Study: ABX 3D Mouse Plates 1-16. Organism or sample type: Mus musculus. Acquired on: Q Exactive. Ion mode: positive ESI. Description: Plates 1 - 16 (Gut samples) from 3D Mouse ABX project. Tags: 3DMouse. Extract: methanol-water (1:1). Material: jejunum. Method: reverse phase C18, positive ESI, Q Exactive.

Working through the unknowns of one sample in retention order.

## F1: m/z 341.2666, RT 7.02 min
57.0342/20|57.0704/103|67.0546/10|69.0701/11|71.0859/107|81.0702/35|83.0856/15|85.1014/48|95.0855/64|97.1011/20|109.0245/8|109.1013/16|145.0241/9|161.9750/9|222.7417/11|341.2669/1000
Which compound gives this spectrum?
Tentative composition C18H38NaO4+. Another ion of the same compound would help confirm this. (p = 0.67).
Peak formulas, by exact mass: 341.2669 C18H38NaO4+ precursor | 109.1013 C8H13+ | 97.1011 C7H13+ | 95.0855 C7H11+ | 85.1014 C6H13+ | 83.0856 C6H11+ | 81.0702 C6H9+ | 71.0859 C5H11+ | 69.0701 C5H9+ | 67.0546 C5H7+ | 57.0704 C4H9+ | 57.0342 C3H5O+

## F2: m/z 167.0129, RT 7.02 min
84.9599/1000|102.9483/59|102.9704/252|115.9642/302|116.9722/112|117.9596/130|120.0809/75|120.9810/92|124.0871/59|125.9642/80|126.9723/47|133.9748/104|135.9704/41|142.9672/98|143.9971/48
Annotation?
Reads as inorganic or metal-containing ion. (p = 0.80)

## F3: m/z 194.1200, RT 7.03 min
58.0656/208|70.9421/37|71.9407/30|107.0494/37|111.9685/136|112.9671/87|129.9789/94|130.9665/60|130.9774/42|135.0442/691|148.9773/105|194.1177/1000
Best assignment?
By mass alone: 58.0656 C3H8N+. Formula: undetermined. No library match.

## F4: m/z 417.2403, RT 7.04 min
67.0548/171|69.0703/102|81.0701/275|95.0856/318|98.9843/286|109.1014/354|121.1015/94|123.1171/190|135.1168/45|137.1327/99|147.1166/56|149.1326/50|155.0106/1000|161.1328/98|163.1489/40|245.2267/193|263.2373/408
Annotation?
Tentative composition C21H38O6P+. (p = 0.64).
Ranked candidates for C21H37O6P [M+H]+: CPA(18:2(9Z,12Z)/0:0), CCCCCC=CCC=CCCCCCCCC(=O)OCC1COP(=O)(O)O1: 43% | other: 57%
Peak formulas, by exact mass: 263.2373 C18H31O+ | 245.2267 C18H29+ | 163.1489 C12H19+ | 161.1328 C12H17+ | 155.0106 C3H8O5P+ | 149.1326 C11H17+ | 147.1166 C11H15+ | 137.1327 C10H17+ | 135.1168 C10H15+ | 123.1171 C9H15+ | 121.1015 C9H13+ | 109.1014 C8H13+ | 98.9843 H4O4P+ | 95.0856 C7H11+ | 81.0701 C6H9+ | 69.0703 C5H9+ | 67.0548 C5H7+

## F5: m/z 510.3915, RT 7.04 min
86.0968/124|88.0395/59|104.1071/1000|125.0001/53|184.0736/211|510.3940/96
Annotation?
Likely formula C26H56NO6P ([M+H]+, ion C26H57NO6P+). Likely class: Glycerophospholipids. (p = 0.89).
Peak formulas, by exact mass: 510.3940 C26H57NO6P+ precursor | 184.0736 C5H15NO4P+ | 125.0001 C2H6O4P+ | 104.1071 C5H14NO+ | 88.0395 C3H6NO2+ | 86.0968 C5H12N+

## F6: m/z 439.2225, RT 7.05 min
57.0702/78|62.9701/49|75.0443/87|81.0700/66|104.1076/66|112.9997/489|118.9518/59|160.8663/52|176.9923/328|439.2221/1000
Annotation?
Tentative composition C21H37NaO6P+. A better scan would help confirm this. (p = 0.73).
Ranked candidates for C21H37O6P [M+Na]+: CPA(18:2(9Z,12Z)/0:0), CCCCCC=CCC=CCCCCCCCC(=O)OCC1COP(=O)(O)O1: 24% | CCCCCC=CCC=CCCCCCCCC(=O)OP(=O)(O)OCC1CO1: 3% | other: 73%
Peak formulas, by exact mass: 439.2221 C21H37NaO6P+ precursor | 176.9923 C3H7NaO5P+ | 81.0700 C6H9+ | 75.0443 C3H7O2+ | 57.0702 C4H9+

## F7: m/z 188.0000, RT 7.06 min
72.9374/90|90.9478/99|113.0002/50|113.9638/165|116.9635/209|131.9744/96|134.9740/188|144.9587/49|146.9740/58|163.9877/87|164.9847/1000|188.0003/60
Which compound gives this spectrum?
Reads as inorganic or metal-containing ion. (p = 0.80)

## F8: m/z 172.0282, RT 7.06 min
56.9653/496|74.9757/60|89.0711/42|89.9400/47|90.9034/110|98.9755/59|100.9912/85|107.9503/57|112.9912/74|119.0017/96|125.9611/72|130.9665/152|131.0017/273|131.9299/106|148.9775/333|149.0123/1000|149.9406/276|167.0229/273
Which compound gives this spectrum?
Likely calcium adduct ion: CaC6H9N2Na+. (p = 0.75)

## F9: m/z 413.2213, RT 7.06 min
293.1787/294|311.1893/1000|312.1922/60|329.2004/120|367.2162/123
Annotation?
Precursor loses CH2O2 to 367.2162. Ranked ion formulas (unconfirmed): C19H33N4O4S+, score 0.27. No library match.

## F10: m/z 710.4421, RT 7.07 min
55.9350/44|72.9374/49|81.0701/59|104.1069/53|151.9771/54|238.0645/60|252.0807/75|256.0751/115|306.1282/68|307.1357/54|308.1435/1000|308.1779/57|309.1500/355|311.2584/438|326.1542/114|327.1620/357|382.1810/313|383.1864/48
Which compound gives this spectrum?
By mass alone: 104.1069 C5H14NO+, 81.0701 C6H9+. Ranked ion formulas (unconfirmed): C45H60NO6+, score 0.27. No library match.

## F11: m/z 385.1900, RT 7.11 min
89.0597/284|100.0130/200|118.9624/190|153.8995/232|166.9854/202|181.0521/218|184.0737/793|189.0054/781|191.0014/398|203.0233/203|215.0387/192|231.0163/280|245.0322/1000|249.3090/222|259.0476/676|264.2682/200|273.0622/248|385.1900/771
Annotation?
Reads as metal adduct ion. A better scan would help confirm this. (p = 0.82)

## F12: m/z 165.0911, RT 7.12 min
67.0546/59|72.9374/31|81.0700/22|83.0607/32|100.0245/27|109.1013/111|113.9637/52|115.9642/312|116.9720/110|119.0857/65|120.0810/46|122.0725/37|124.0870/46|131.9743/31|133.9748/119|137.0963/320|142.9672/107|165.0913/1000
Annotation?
Precursor loses CO to 137.0963, CH2O2 to 119.0857. By mass alone: 137.0963 C9H13O+, 124.0870 C6H10N3+, 120.0810 C8H10N+, 119.0857 C9H11+, 109.1013 C8H13+, 81.0700 C6H9+, 67.0546 C5H7+. Formula: undetermined. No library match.

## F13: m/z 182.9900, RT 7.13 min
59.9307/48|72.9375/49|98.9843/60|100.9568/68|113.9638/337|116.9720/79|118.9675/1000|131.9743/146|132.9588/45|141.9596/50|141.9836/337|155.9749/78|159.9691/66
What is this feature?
Reads as inorganic or metal-containing ion. (p = 0.80)

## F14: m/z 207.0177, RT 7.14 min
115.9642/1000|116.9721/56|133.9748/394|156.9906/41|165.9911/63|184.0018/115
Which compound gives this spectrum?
Reads as inorganic or metal-containing ion. A better scan would help confirm this. (p = 0.78)

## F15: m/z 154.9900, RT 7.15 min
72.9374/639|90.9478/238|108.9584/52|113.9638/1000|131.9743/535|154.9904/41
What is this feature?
Reads as inorganic or metal-containing ion. (p = 0.80)

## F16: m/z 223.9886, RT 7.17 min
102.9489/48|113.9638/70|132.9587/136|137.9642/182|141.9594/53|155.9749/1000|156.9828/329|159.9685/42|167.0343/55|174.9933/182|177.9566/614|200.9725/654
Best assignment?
Reads as inorganic or metal-containing ion. (p = 0.80)

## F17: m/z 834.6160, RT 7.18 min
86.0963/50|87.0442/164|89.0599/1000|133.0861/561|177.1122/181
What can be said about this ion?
[M+NH4]+ of C41H84O15; a weak lead is CCCCCCCCCCCCCOCCOCCOCCOCCOCCOCCOCCOCCOCCOCCOCCOCCOCCOCCO or something close to it. (p = 0.68).
Ranked candidates for C41H84O15 [M+NH4]+: CCCCCCCCCCCCCOCCOCCOCCOCCOCCOCCOCCOCCOCCOCCOCCOCCOCCOCCO: 68% | other: 32%
Peak formulas, by exact mass: 177.1122 C8H17O4+ | 133.0861 C6H13O3+ | 89.0599 C4H9O2+ | 87.0442 C4H7O2+

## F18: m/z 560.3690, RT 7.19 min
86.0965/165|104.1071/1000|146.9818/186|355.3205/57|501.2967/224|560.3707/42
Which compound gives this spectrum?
Probably LPC 19:0, C27H56NO7P, as [M+Na]+. (p = 0.89).
Peak formulas, by exact mass: 560.3707 C27H56NNaO7P+ precursor | 501.2967 C24H47NaO7P+ | 355.3205 C22H43O3+ | 146.9818 C2H5NaO4P+ | 104.1071 C5H14NO+ | 86.0965 C5H12N+

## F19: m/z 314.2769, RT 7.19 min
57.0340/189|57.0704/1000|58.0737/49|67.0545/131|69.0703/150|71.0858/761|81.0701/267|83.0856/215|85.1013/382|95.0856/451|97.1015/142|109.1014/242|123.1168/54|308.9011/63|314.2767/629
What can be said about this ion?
Likely formula C19H36O3 ([M+H]+, ion C19H37O3+). What was isolated is the M+1 isotope of that ion. (p = 0.75)

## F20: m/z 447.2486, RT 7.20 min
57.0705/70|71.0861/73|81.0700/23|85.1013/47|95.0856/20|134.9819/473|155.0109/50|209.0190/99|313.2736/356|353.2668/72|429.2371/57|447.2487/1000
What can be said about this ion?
[M+Na]+ of C20H41O7P; a weak lead is CCCCCCCCCCCCCCCC(=O)OCC(O)COP(=O)(O)OC or something close to it. Likely class: Glycerophospholipids. (p = 0.61).
Ranked candidates for C20H41O7P [M+Na]+: CCCCCCCCCCCCCCCC(=O)OCC(O)COP(=O)(O)OC: 61% | CCCCCCCCCCCCCCCC(=O)OC(CO)COP(=O)(O)OC (in silico): 4% | other: 35%
Peak formulas, by exact mass: 447.2487 C20H41NaO7P+ precursor | 429.2371 C20H39NaO6P+ | 353.2668 C19H38NaO4+ | 313.2736 C19H37O3+ | 209.0190 C4H11NaO6P+ | 134.9819 CH5NaO4P+ | 95.0856 C7H11+ | 85.1013 C6H13+ | 81.0700 C6H9+ | 71.0861 C5H11+ | 57.0705 C4H9+

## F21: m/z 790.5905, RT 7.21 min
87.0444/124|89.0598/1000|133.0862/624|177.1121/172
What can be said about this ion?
Tentative composition C39H84NO14+. (p = 0.58).
Ranked candidates for C39H80O14 [M+NH4]+: CCCCCCCCCCCCCOCCOCCOCCOCCOCCOCCOCCOCCOCCOCCOCCOCCOCCO: 47% | other: 53%
Peak formulas, by exact mass: 177.1121 C8H17O4+ | 133.0862 C6H13O3+ | 89.0598 C4H9O2+ | 87.0444 C4H7O2+

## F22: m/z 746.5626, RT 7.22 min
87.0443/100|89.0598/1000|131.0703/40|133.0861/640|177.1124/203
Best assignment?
Likely formula C37H76O13 ([M+NH4]+, ion C37H80NO13+). Likely class: Organooxygen compounds. (p = 0.89).
Ranked candidates for C37H76O13 [M+NH4]+: CCCCCCCCCCCCCOCCOCCOCCOCCOCCOCCOCCOCCOCCOCCOCCOCCO: 46% | CC(C)CCCCCCCCCCOCCOCCOCCOCCOCCOCCOCCOCCOCCOCCOCCOCCO: 4% | other: 50%
Peak formulas, by exact mass: 177.1124 C8H17O4+ | 133.0861 C6H13O3+ | 131.0703 C6H11O3+ | 89.0598 C4H9O2+ | 87.0443 C4H7O2+

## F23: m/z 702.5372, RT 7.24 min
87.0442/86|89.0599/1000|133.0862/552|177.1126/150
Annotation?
Likely formula C35H72O12 ([M+NH4]+, ion C35H76NO12+). Likely class: Organooxygen compounds. (p = 0.86).
Ranked candidates for C35H72O12 [M+NH4]+: CCCCCCCCCCCCCOCCOCCOCCOCCOCCOCCOCCOCCOCCOCCOCCO: 46% | CC(C)CCCCCCCCCCOCCOCCOCCOCCOCCOCCOCCOCCOCCOCCOCCO: 4% | other: 50%
Peak formulas, by exact mass: 177.1126 C8H17O4+ | 133.0862 C6H13O3+ | 89.0599 C4H9O2+ | 87.0442 C4H7O2+

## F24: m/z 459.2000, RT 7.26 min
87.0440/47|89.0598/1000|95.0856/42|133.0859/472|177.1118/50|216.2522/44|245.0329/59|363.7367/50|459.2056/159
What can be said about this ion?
By mass alone: 133.0859 C6H13O3+, 89.0598 C4H9O2+. Commonly read as 133.0859 (polyethylene glycol unit), 89.0598 (polyethylene glycol unit), though other structures fit. Formula: undetermined. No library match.

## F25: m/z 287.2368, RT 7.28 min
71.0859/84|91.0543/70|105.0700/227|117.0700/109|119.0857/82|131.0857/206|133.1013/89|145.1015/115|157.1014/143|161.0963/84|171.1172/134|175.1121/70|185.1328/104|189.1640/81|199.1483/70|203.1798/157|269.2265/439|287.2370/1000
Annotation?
Likely formula C20H32O2 ([M+H-H2O]+, ion C20H31O+). (p = 0.86).
Peak formulas, by exact mass: 287.2370 C20H31O+ precursor | 269.2265 C20H29+ | 203.1798 C15H23+ | 199.1483 C15H19+ | 189.1640 C14H21+ | 185.1328 C14H17+ | 175.1121 C12H15O+ | 171.1172 C13H15+ | 161.0963 C11H13O+ | 157.1014 C12H13+ | 145.1015 C11H13+ | 133.1013 C10H13+ | 131.0857 C10H11+ | 119.0857 C9H11+ | 117.0700 C9H9+ | 105.0700 C8H9+ | 91.0543 C7H7+ | 71.0859 C5H11+
